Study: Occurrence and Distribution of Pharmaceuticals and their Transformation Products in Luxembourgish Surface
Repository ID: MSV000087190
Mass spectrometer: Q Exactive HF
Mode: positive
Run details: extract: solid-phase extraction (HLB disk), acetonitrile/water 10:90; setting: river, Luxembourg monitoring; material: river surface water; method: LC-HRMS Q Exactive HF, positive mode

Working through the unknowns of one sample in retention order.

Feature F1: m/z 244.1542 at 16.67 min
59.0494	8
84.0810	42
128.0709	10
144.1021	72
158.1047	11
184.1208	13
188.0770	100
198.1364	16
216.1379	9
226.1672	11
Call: The ion is C12H22NO4+.

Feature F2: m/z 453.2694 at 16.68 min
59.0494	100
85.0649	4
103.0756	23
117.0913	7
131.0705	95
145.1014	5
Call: Best ion formula, uncertain: C21H41O10+.
Annotated peaks: 145.1014 = C11H13+; 131.0705 = C6H11O3+; 117.0913 = C6H13O2+; 103.0756 = C5H11O2+; 85.0649 = C5H9O+; 59.0494 = C3H7O+

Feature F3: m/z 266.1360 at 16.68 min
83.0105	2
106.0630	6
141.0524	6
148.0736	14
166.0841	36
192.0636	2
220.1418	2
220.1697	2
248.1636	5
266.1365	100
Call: [M+Na]+ of C12H21NO4; a weak lead is Icaridin acid, CCC(C)OC(=O)N1CCCCC1CC(=O)O or something close to it.
Annotated peaks: 266.1365 = C12H21NNaO4+ precursor; 192.0636 = C8H11NNaO3+ loss of C4H10O; 166.0841 = C7H13NNaO2+ loss of C5H8O2; 148.0736 = C7H11NNaO+ loss of C5H10O3; 141.0524 = C5H10NaO3+ loss of C7H11NO; 106.0630 = C5H9NNa+ loss of C7H12O4; 83.0105 = C2H4NaO2+ loss of C10H17NO2

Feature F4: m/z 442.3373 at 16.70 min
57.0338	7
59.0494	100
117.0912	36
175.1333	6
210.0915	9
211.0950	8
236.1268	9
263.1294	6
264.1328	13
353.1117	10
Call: Likely PPG (7), CC(O)COC(C)COC(C)COC(C)COC(C)COC(C)COC(C)CO (C21H44O8, [M+NH4]+). Likely class: Organooxygen compounds.
Structure candidates for C21H44O8 [M+NH4]+, most likely first: PPG (7), CC(O)COC(C)COC(C)COC(C)COC(C)COC(C)COC(C)CO: 86%; none of these: 14%
Annotated peaks: 175.1333 = C9H19O3+; 117.0912 = C6H13O2+; 59.0494 = C3H7O+; 57.0338 = C3H5O+

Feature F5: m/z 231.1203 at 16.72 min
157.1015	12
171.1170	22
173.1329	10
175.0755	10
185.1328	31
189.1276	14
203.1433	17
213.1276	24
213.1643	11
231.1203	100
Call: Fragments with one fitting formula: 173.1329 C13H17+, 171.1170 C13H15+, 157.1015 C12H13+.

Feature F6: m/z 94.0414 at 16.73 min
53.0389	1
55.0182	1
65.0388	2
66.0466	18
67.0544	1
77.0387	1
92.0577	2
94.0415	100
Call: Precursor loses CO to 66.0466. Fragments with one fitting formula: 65.0388 C5H5+, 55.0182 C3H3O+, 53.0389 C4H5+.

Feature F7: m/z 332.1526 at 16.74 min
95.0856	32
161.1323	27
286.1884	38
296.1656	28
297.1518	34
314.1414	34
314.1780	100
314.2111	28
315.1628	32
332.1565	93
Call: Best ion formula, uncertain: C15H26NO5S+. A better scan would help confirm this.

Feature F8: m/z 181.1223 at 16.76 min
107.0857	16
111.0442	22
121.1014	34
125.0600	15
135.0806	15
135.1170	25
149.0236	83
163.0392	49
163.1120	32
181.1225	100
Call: The ion is C11H17O2+.
Annotated peaks: 181.1225 = C11H17O2+ precursor; 163.1120 = C11H15O+ loss of H2O; 135.1170 = C10H15+ loss of CH2O2; 135.0806 = C9H11O+ loss of C2H6O; 125.0600 = C7H9O2+ loss of C4H8; 121.1014 = C9H13+ loss of C2H4O2; 111.0442 = C6H7O2+ loss of C5H10; 107.0857 = C8H11+ loss of C3H6O2

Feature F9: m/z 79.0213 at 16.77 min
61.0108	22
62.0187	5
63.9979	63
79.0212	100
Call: Dimethyl sulfoxide, C[S+](C)[O-]; C2H6OS, [M+H]+. No standard was run.
Structure candidates for C2H6OS [M+H]+, most likely first: Dimethyl sulfoxide, C[S+](C)[O-]: 90%; none of these: 10%
Annotated peaks: 79.0212 = C2H7OS+ precursor; 61.0108 = C2H5S+ loss of H2O

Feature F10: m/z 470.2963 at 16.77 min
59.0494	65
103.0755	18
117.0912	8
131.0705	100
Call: Ion C21H44NO10+, likely [M+NH4]+ of C21H40O10; structure open.
Annotated peaks: 131.0705 = C6H11O3+; 117.0912 = C6H13O2+; 103.0755 = C5H11O2+; 59.0494 = C3H7O+

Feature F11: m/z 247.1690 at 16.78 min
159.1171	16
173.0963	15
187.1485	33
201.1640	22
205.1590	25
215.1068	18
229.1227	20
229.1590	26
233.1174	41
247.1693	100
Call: The ion is C16H23O2+.
Annotated peaks: 247.1693 = C16H23O2+ precursor; 229.1590 = C16H21O+ loss of H2O; 205.1590 = C14H21O+ loss of C2H2O; 201.1640 = C15H21+ loss of CH2O2; 187.1485 = C14H19+ loss of C2H4O2; 173.0963 = C12H13O+ loss of C4H10O; 159.1171 = C12H15+ loss of C4H8O2

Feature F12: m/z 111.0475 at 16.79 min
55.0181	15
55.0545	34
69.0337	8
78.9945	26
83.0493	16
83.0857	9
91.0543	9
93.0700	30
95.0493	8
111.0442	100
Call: No annotation.

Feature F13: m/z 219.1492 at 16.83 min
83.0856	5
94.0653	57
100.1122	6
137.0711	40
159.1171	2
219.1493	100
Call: Likely 1-cyclohexyl-3-phenylurea, O=C(Nc1ccccc1)NC1CCCCC1 (C13H18N2O, [M+H]+). Likely class: Benzene and substituted derivatives.
Structure candidates for C13H18N2O [M+H]+, most likely first: 1-cyclohexyl-3-phenylurea, O=C(Nc1ccccc1)NC1CCCCC1: 76%; none of these: 24%
Annotated peaks: 219.1493 = C13H19N2O+ precursor; 159.1171 = C12H15+ loss of CH4N2O; 137.0711 = C7H9N2O+ loss of C6H10; 100.1122 = C6H14N+ loss of C7H5NO; 94.0653 = C6H8N+ loss of C7H11NO; 83.0856 = C6H11+ loss of C7H8N2O

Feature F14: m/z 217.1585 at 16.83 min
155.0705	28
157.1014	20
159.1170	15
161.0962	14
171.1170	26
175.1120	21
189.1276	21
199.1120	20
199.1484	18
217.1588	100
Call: The ion is C15H21O+.
Annotated peaks: 217.1588 = C15H21O+ precursor; 199.1484 = C15H19+ loss of H2O; 189.1276 = C13H17O+ loss of C2H4; 175.1120 = C12H15O+ loss of C3H6; 171.1170 = C13H15+ loss of C2H6O; 161.0962 = C11H13O+ loss of C4H8; 159.1170 = C12H15+ loss of C3H6O; 157.1014 = C12H13+ loss of C3H8O

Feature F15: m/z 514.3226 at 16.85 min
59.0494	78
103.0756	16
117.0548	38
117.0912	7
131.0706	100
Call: Ion C23H48NO11+, likely [M+NH4]+ of C23H44O11; structure open.
Annotated peaks: 131.0706 = C6H11O3+; 117.0912 = C6H13O2+; 117.0548 = C5H9O3+; 103.0756 = C5H11O2+; 59.0494 = C3H7O+

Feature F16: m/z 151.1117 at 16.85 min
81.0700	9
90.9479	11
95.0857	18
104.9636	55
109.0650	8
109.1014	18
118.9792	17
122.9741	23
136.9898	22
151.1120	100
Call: Best ion formula, uncertain: C10H15O+.

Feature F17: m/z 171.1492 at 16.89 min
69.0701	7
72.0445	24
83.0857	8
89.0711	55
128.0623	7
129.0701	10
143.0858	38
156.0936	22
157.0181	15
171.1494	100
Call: [M+H]+ of C9H18N2O; a weak lead is 3-Cyclohexyl-1,1-dimethylurea, CN(C)C(=O)NC1CCCCC1 or something close to it.
Structure candidates for C9H18N2O [M+H]+, most likely first: 3-Cyclohexyl-1,1-dimethylurea, CN(C)C(=O)NC1CCCCC1: 32%; none of these: 68%
Annotated peaks: 171.1494 = C9H19N2O+ precursor; 89.0711 = C3H9N2O+ loss of C6H10; 83.0857 = C6H11+ loss of C3H8N2O; 72.0445 = C3H6NO+ loss of C6H13N; 69.0701 = C5H9+ loss of C4H10N2O

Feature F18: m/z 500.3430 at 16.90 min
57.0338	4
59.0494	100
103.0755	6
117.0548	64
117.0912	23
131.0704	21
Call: Ion C23H50NO10+, likely [M+NH4]+ of C23H46O10; structure open.
Structure candidates for C23H46O10 [M+NH4]+, most likely first: CC(O)COC(C)COC(C)COC(C)COC(C)COC(C)COC(C)COCC(=O)O (in silico): 14%; CC(CO)OCC(C)OCC(C)OCC(C)OCC(C)OCC(C)OCC(C)OCC(=O)O (in silico): 4%; none of these: 82%
Annotated peaks: 131.0704 = C6H11O3+; 117.0912 = C6H13O2+; 117.0548 = C5H9O3+; 103.0755 = C5H11O2+; 59.0494 = C3H7O+; 57.0338 = C3H5O+

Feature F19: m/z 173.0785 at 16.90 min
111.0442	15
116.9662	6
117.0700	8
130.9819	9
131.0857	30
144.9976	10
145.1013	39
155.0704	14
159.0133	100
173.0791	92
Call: Best ion formula, uncertain: C6H14NaO4+. This ion alone may not settle the call.

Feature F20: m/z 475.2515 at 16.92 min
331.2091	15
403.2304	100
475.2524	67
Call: Ion C21H40NaO10+, likely [M+Na]+ of C21H40O10; structure open. Likely class: Carboxylic acids and derivatives.
Annotated peaks: 475.2524 = C21H40NaO10+ precursor; 403.2304 = C18H36NaO8+ loss of C3H4O2; 331.2091 = C15H32NaO6+ loss of C6H8O4

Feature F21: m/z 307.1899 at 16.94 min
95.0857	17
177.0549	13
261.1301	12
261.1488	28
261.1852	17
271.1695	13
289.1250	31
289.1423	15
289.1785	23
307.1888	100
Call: Precursor loses 2 H2O to 271.1695, CH2O2 to 261.1852, C2H6O to 261.1488. Fragments with one fitting formula: 95.0857 C7H11+.

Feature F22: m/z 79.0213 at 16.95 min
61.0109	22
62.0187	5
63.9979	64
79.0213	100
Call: Dimethyl sulfoxide, C[S+](C)[O-]; C2H6OS, [M+H]+. No standard was run.
Structure candidates for C2H6OS [M+H]+, most likely first: Dimethyl sulfoxide, C[S+](C)[O-]: 90%; none of these: 10%
Annotated peaks: 79.0213 = C2H7OS+ precursor; 61.0109 = C2H5S+ loss of H2O

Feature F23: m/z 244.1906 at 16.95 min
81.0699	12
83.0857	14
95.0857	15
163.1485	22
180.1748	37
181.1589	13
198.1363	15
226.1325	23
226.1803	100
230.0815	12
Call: [M+H]+ of C13H25NO3; probably N-Undecanoylglycine, CCCCCCCCCCC(=O)NCC(=O)O or a near isomer. Likely class: Carboxylic acids and derivatives.
Structure candidates for C13H25NO3 [M+H]+, most likely first: N-Undecanoylglycine, CCCCCCCCCCC(=O)NCC(=O)O: 79%; none of these: 21%
Annotated peaks: 226.1803 = C13H24NO2+ loss of H2O; 181.1589 = C12H21O+ loss of CH5NO2; 180.1748 = C12H22N+ loss of CH2O2 + H2O; 163.1485 = C12H19+ loss of CH7NO3; 95.0857 = C7H11+ loss of C6H15NO3; 83.0857 = C6H11+ loss of C7H15NO3; 81.0699 = C6H9+ loss of C7H17NO3

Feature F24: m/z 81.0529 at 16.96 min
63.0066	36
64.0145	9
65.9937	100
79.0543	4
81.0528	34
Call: Best ion formula, uncertain: C5H6N+. What was isolated is the M+1 isotope of that ion.

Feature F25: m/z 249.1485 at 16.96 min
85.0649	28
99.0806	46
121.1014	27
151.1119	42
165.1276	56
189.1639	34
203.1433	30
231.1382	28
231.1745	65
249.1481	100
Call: Ion C15H21O3+, likely [M+H]+ of C15H20O3; structure open.
Annotated peaks: 249.1481 = C15H21O3+ precursor; 231.1382 = C15H19O2+ loss of H2O; 203.1433 = C14H19O+ loss of CH2O2; 165.1276 = C11H17O+ loss of C4H4O2; 151.1119 = C10H15O+ loss of C5H6O2; 121.1014 = C9H13+ loss of C6H8O3; 99.0806 = C6H11O+ loss of C9H10O2; 85.0649 = C5H9O+ loss of C10H12O2

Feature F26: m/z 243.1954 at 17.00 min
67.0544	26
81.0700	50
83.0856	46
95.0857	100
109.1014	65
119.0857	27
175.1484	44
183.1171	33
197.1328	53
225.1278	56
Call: Ion C14H27O3+, likely [M+H]+ of C14H26O3; structure open. A better scan would help confirm this.
Structure candidates for C14H26O3 [M+H]+, most likely first: methyl 11-oxotridecanoate, CCC(=O)CCCCCCCCCC(=O)OC: 12%; none of these: 88%
Annotated peaks: 175.1484 = C13H19+ loss of CH8O3; 119.0857 = C9H11+ loss of C5H16O3; 109.1014 = C8H13+ loss of C6H14O3; 95.0857 = C7H11+ loss of C7H16O3; 83.0856 = C6H11+ loss of C8H16O3; 81.0700 = C6H9+ loss of C8H18O3; 67.0544 = C5H7+ loss of C9H20O3

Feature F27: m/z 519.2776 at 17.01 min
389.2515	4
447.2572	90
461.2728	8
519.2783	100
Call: Best ion formula, uncertain: C23H44NaO11+.
Annotated peaks: 519.2783 = C23H44NaO11+ precursor; 461.2728 = C21H42NaO9+ loss of C2H2O2; 447.2572 = C20H40NaO9+ loss of C3H4O2; 389.2515 = C18H38NaO7+ loss of C5H6O4

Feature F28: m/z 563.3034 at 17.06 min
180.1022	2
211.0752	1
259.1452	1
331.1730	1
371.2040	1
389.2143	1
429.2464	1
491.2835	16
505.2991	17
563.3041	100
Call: Ion C25H48NaO12+, likely [M+Na]+ of C25H48O12; structure open. A better scan would help confirm this.
Structure candidates for C25H48O12 [M+Na]+, most likely first: CCCCCC(=O)OCCOCCOCCOCCOCCOCCOCCOCCOCCC(=O)O: 17%; none of these: 83%
Annotated peaks: 563.3041 = C25H48NaO12+ precursor; 505.2991 = C23H46NaO10+ loss of C2H2O2; 491.2835 = C22H44NaO10+ loss of C3H4O2; 429.2464 = C20H38NaO8+ loss of C5H10O4; 389.2143 = C17H34NaO8+ loss of C8H14O4; 371.2040 = C17H32NaO7+ loss of C8H16O5; 331.1730 = C14H28NaO7+; 211.0752 = C14H11O2+

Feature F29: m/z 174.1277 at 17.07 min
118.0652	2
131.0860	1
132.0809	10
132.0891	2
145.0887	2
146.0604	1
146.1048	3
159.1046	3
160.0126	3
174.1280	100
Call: Ion C12H16N+, likely [M+H]+ of C12H15N; structure open.
Structure candidates for C12H15N [M+H]+, most likely first: 2,2,4-Trimethyl-1,2-dihydroquinoline, CC1=CC(C)(C)Nc2ccccc21: 24%; none of these: 76%
Annotated peaks: 174.1280 = C12H16N+ precursor; 159.1046 = C11H13N+•; 145.0887 = C10H11N+•; 132.0809 = C9H10N+ loss of C3H6; 131.0860 = C10H11+ loss of C2H5N; 118.0652 = C8H8N+ loss of C4H8

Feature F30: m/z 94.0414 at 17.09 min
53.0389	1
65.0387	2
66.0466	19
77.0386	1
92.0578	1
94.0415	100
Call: Precursor loses CO to 66.0466. Fragments with one fitting formula: 77.0386 C6H5+, 65.0387 C5H5+, 53.0389 C4H5+.

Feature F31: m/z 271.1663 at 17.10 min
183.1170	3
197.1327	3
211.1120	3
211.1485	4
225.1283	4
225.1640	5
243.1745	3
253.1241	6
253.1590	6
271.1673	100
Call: Ion C16H24NaO2+, likely [M+Na]+ of C16H24O2; structure open. This ion alone may not settle the call.
Annotated peaks: 271.1673 = C16H24NaO2+ precursor; 211.1485 = C16H19+ loss of H5NaO2; 197.1327 = C15H17+ loss of CH7NaO2; 183.1170 = C14H15+ loss of C2H9NaO2

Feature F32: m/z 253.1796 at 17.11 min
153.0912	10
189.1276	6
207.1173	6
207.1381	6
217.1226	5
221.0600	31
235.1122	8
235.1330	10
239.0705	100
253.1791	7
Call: Best ion formula, uncertain: C15H25O3+. Much of the strong signal is not assigned to this ion.

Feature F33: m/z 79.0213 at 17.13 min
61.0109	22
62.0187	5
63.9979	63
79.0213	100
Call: Dimethyl sulfoxide, C[S+](C)[O-]; C2H6OS, [M+H]+. No standard was run.
Structure candidates for C2H6OS [M+H]+, most likely first: Dimethyl sulfoxide, C[S+](C)[O-]: 90%; none of these: 10%
Annotated peaks: 79.0213 = C2H7OS+ precursor; 61.0109 = C2H5S+ loss of H2O

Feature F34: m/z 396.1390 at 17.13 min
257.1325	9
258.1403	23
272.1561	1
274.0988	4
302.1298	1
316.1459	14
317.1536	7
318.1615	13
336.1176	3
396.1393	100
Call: [M+H]+ of C18H22FN3O4S; a weak lead is CC(C)c1nc(N(C)S(C)(=O)=O)nc(-c2ccc(F)cc2)c1CCC(=O)O or something close to it.
Structure candidates for C18H22FN3O4S [M+H]+, most likely first: CC(C)c1nc(N(C)S(C)(=O)=O)nc(-c2ccc(F)cc2)c1CCC(=O)O: 41%; CC(=O)OCc1c(-c2ccc(F)cc2)nc(N(C)S(C)(=O)=O)nc1C(C)C (in silico): 6%; none of these: 53%
Annotated peaks: 396.1393 = C18H23FN3O4S+ precursor; 336.1176 = C16H19FN3O2S+ loss of C2H4O2; 318.1615 = C17H21FN3O2+ loss of CH2O2S; 317.1536 = C17H20FN3O2+•; 316.1459 = C17H19FN3O2+ loss of CH4O2S; 302.1298 = C16H17FN3O2+ loss of C2H6O2S; 272.1561 = C16H19FN3+ loss of C2H4O4S; 258.1403 = C15H17FN3+ loss of C3H6O4S; 257.1325 = C12H21N2O2S+ loss of C6H2FNO2
